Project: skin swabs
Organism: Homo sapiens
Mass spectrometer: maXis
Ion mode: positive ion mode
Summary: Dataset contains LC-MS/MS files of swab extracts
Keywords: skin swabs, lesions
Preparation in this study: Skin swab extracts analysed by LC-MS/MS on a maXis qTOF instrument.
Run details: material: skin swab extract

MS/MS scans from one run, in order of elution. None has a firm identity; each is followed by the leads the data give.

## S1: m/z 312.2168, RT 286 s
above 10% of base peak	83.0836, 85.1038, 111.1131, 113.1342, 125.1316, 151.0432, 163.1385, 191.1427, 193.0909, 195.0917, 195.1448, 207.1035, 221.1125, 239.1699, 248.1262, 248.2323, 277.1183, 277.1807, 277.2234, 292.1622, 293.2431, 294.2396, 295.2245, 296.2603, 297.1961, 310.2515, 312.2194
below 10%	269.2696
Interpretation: Precursor loses H2O + NH3 to 277.1807. Fragments with one fitting formula: 125.1316 C9H17+, 113.1342 C8H17+, 83.0836 C6H11+.

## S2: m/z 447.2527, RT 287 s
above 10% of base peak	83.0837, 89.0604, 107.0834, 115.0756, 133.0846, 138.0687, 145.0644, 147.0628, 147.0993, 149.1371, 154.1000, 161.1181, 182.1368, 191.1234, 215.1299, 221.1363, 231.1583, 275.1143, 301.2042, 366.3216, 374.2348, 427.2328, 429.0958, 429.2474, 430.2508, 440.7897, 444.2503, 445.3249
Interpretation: Fragments with one fitting formula: 89.0604 C4H9O2+, 83.0837 C6H11+. Often a marker: 89.0604 (polyethylene glycol unit); isomers are possible.

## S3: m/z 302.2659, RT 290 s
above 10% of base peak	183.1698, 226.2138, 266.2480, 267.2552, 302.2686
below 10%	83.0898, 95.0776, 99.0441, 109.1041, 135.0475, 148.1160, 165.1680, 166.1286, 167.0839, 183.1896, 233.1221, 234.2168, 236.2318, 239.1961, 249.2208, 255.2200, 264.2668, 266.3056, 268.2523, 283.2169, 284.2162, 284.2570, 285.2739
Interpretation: Ranked ion formulas (unconfirmed): C17H36NO3+ 0.34.
